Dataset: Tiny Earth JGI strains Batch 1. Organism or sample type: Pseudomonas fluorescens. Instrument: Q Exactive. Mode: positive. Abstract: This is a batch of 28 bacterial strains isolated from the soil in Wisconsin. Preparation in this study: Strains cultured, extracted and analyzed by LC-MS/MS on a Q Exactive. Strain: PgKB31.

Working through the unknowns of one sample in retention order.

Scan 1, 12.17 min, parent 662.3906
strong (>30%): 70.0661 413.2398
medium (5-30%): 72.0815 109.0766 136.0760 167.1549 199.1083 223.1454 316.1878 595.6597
By mass alone: 167.1549 C10H19N2+, 136.0760 C8H10NO+, 109.0766 C6H9N2+, 72.0815 C4H10N+.

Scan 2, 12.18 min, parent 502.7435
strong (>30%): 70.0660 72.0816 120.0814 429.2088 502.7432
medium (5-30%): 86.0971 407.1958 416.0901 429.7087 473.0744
By mass alone: 120.0814 C8H10N+, 86.0971 C5H12N+.

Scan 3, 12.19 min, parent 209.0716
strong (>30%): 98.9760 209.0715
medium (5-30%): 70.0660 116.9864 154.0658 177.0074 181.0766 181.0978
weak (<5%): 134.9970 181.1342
Best ion formula, uncertain: C13H9N2O+. Possibly formed in the source.

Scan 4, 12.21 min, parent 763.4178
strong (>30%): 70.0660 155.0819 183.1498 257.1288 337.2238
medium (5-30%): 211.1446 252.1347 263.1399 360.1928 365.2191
By mass alone: 155.0819 C7H11N2O2+.

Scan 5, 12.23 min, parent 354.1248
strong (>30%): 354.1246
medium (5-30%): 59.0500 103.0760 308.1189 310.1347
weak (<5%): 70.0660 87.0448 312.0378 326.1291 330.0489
[M+H]+ of C22H15N3O2, probably 4-(2,6-dipyridin-2-yl-4-pyridinyl)benzoic acid, O=C(O)c1ccc(-c2cc(-c3ccccn3)nc(-c3ccccn3)c2)cc1.

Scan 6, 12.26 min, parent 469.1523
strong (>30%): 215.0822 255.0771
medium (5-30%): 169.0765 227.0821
Best ion formula, uncertain: C26H21N4O5+.
Peaks:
- m/z 169.0765 C11H9N2+
- m/z 215.0822 C12H11N2O2+
- m/z 227.0821 C13H11N2O2+
- m/z 255.0771 C14H11N2O3+

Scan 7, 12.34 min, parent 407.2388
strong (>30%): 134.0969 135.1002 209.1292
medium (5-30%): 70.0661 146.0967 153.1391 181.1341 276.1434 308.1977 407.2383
By mass alone: 153.1391 C9H17N2+, 146.0967 C10H12N+, 134.0969 C9H12N+.

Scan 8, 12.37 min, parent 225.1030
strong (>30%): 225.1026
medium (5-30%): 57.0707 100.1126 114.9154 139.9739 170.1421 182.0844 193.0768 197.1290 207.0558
Precursor loses CH4O to 193.0768.

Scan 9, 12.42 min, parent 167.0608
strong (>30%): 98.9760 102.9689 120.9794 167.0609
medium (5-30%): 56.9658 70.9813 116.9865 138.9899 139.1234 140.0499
Precursor loses HCN to 140.0499.

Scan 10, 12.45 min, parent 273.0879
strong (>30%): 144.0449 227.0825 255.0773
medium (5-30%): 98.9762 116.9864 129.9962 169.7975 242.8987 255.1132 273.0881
Best ion formula, uncertain: C14H13N2O4+. Another ion of the same compound would help confirm this.
Peaks:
- m/z 144.0449 C9H6NO+ (C5H7NO3 lost)
- m/z 227.0825 C13H11N2O2+ (CH2O2 lost)
- m/z 255.0773 C14H11N2O3+ (H2O lost)
- m/z 273.0881 C14H13N2O4+ precursor

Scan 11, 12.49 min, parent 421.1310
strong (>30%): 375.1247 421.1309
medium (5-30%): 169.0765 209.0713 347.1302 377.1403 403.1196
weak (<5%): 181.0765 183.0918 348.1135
Likely formula C25H16N4O3 ([M+H]+, ion C25H17N4O3+).
Possible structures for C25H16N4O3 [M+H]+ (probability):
- 35% 5-(22,24-dihydroporphyrin-2-yl)furan-2-carboxylic acid, O=C(O)c1ccc(C2=Cc3cc4ccc(cc5nc(cc6ccc(cc2n3)[nH]6)C=C5)[nH]4)o1
- 22% 5-(21,22-dihydroporphyrin-2-yl)furan-2-carboxylic acid, O=C(O)c1ccc(-c2cc3cc4ccc(cc5nc(cc6nc(cc2[nH]3)C=C6)C=C5)[nH]4)o1
- 43% none of these
Peaks:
- m/z 169.0765 C11H9N2+
- m/z 181.0765 C12H9N2+
- m/z 209.0713 C13H9N2O+
- m/z 347.1302 C23H15N4+ (C2H2O3 lost)
- m/z 348.1135 C23H14N3O+ (C2H3NO2 lost)
- m/z 375.1247 C24H15N4O+ (CH2O2 lost)
- m/z 377.1403 C24H17N4O+ (CO2 lost)
- m/z 403.1196 C25H15N4O2+ (H2O lost)
- m/z 421.1309 C25H17N4O3+ precursor

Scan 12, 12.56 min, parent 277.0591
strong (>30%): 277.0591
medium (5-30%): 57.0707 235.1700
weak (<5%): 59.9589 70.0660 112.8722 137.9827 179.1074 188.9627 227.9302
Best ion formula, uncertain: C14H10N2NaO3+. Another ion of the same compound would help confirm this.

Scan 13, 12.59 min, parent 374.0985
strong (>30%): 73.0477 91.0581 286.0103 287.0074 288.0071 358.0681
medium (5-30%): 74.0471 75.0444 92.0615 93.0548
By mass alone: 93.0548 C3H9O3+, 75.0444 C3H7O2+.

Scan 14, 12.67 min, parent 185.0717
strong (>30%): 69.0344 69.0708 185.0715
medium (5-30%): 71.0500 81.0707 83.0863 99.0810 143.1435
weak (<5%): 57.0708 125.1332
The ion is C11H9N2O+. Possibly formed in the source.

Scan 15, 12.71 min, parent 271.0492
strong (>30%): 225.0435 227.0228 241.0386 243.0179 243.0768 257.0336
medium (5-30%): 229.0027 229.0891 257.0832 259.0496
Precursor loses C2H4 to 243.0179, CH2O to 241.0386, C3H6 to 229.0027, CH2O2 to 225.0435.

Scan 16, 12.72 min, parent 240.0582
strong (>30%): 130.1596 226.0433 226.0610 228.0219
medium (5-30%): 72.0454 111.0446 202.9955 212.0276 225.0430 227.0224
Precursor loses C2H4 to 212.0276.

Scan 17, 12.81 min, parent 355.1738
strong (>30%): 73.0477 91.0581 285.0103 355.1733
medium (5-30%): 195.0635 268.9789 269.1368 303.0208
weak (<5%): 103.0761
Likely siloxane background ion.

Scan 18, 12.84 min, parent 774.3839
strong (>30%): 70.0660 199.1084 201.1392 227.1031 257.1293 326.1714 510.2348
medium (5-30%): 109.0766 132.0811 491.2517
Best ion formula, uncertain: C40H52N7O9+.
Peaks:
- m/z 70.0660 C4H8N+
- m/z 109.0766 C6H9N2+
- m/z 132.0811 C9H10N+
- m/z 199.1084 C9H15N2O3+
- m/z 201.1392 C13H17N2+
- m/z 227.1031 C10H15N2O4+
- m/z 257.1293 C15H17N2O2+
- m/z 326.1714 C15H24N3O5+
- m/z 491.2517 C24H35N4O7+
- m/z 510.2348 C23H34N4O9+•

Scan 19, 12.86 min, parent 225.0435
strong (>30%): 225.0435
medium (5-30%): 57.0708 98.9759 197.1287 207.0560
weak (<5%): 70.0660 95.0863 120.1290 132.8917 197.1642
Not annotated.

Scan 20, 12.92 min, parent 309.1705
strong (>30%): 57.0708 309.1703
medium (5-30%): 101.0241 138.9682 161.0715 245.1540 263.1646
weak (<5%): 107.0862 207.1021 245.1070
Likely formula C17H24O5 ([M+H]+, ion C17H25O5+).
Possible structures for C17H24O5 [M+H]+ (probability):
- 35% CC(C)(C)C(=O)OCC1OC2OCC3=CCC4COC1C4C32
- 7% CC(C)(C)C(=O)OCC1OC2OCC3C=CC4COC1C4C32
- 5% CC(C)COC(=O)CCC(=O)Oc1ccccc1OC(C)C
- 53% none of these
Peaks:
- m/z 57.0708 C4H9+
- m/z 101.0241 C4H5O3+
- m/z 107.0862 C8H11+
- m/z 207.1021 C12H15O3+ (C5H10O2 lost)
- m/z 245.1540 C16H21O2+ (CH2O2 + H2O lost)
- m/z 263.1646 C16H23O3+ (CH2O2 lost)
- m/z 309.1703 C17H25O5+ precursor

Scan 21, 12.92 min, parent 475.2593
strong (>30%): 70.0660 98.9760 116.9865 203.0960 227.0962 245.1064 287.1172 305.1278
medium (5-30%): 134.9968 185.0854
No confident match or formula.

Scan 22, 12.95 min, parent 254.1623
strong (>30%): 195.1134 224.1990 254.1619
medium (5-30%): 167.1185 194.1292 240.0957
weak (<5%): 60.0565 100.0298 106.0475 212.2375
Tentatively Verpacamide A, NC(N)=NCCCC1NC(=O)C2CCCN2C1=O or a related isomer (C11H19N5O2, [M+H]+).
Possible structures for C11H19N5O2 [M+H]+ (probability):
- 56% Verpacamide A, NC(N)=NCCCC1NC(=O)C2CCCN2C1=O
- 44% none of these
Peaks:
- m/z 167.1185 C9H15N2O+ (C2H5N3O lost)
- m/z 194.1292 C10H16N3O+ (CH4N2O lost)
- m/z 195.1134 C10H15N2O2+ (CH5N3 lost)
- m/z 254.1619 C11H20N5O2+ precursor

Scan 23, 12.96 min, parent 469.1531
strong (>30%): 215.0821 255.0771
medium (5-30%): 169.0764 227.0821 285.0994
Likely formula C26H20N4O5 ([M+H]+, ion C26H21N4O5+).
Peaks:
- m/z 169.0764 C11H9N2+
- m/z 215.0821 C12H11N2O2+
- m/z 227.0821 C13H11N2O2+
- m/z 255.0771 C14H11N2O3+
- m/z 285.0994 C14H13N4O3+ (C12H8O2 lost)

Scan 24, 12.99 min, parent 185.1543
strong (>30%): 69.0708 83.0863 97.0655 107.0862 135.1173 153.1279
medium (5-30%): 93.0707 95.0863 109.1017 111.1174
Likely formula C11H20O2 ([M+H]+, ion C11H21O2+).
Peaks:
- m/z 69.0708 C5H9+ (C6H12O2 lost)
- m/z 83.0863 C6H11+ (C5H10O2 lost)
- m/z 93.0707 C7H9+ (C4H12O2 lost)
- m/z 95.0863 C7H11+ (C4H10O2 lost)
- m/z 97.0655 C6H9O+ (C5H12O lost)
- m/z 107.0862 C8H11+ (C3H10O2 lost)
- m/z 109.1017 C8H13+ (C3H8O2 lost)
- m/z 111.1174 C8H15+ (C3H6O2 lost)
- m/z 135.1173 C10H15+ (CH6O2 lost)
- m/z 153.1279 C10H17O+ (CH4O lost)

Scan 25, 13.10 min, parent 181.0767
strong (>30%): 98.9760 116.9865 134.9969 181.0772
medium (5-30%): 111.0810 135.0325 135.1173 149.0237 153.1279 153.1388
No confident match or formula.

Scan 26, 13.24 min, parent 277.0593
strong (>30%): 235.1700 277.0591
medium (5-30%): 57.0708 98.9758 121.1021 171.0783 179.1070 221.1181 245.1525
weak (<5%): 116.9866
The ion is C14H10N2NaO3+. Another ion of the same compound would help confirm this.

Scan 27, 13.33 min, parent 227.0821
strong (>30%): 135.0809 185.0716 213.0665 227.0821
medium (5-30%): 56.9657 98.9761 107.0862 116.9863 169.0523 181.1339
Tentatively COC(=O)c1nccc2c1[nH]c1ccccc12 or a related isomer (C13H10N2O2, [M+H]+).
Possible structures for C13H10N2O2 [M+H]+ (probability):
- 30% methyl 9H-pyrido[3,4-b]indole-3-carboxylate, COC(=O)c1cc2c(cn1)[nH]c1ccccc12
- 30% COC(=O)c1nccc2c1[nH]c1ccccc12
- 5% 1-Acetyl-8-hydroxy-beta-carboline, CC(=O)c1nccc2c1[nH]c1c(O)cccc12
- 35% none of these
Peaks:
- m/z 169.0523 C11H7NO+•
- m/z 185.0716 C11H9N2O+ (C2H2O lost)
- m/z 213.0665 C12H9N2O2+ (CH2 lost)
- m/z 227.0821 C13H11N2O2+ precursor

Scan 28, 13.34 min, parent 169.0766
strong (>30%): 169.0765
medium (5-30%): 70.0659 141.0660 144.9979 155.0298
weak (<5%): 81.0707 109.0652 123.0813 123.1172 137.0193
Unknown.

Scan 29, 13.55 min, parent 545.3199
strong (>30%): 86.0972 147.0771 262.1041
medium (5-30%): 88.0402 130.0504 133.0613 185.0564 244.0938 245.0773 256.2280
By mass alone: 147.0771 C5H11N2O3+, 130.0504 C5H8NO3+, 86.0972 C5H12N+.

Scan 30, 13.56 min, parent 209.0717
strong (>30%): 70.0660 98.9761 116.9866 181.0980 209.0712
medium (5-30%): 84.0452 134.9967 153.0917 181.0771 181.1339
Reads as calcium adduct ion (CaC7H13N4O+).

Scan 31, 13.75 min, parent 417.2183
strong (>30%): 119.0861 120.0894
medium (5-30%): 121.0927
By mass alone: 119.0861 C9H11+. Candidate ion formulas, none certain: C26H29N2O3+, score 0.84. If right, neutral C26H28N2O3, [M+H]+.

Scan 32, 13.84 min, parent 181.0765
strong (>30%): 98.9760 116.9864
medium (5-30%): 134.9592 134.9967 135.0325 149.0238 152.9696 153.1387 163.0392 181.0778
Best ion formula, uncertain: C12H9N2+. Another ion of the same compound would help confirm this. Some main peaks are unassigned, so the spectrum may be mixed.

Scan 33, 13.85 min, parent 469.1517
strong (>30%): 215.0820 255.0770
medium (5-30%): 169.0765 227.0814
Best ion formula, uncertain: C26H21N4O5+.
Peaks:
- m/z 169.0765 C11H9N2+
- m/z 215.0820 C12H11N2O2+
- m/z 227.0814 C13H11N2O2+
- m/z 255.0770 C14H11N2O3+

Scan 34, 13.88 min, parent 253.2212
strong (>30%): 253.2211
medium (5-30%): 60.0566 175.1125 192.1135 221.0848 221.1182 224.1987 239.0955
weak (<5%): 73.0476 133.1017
No annotation.
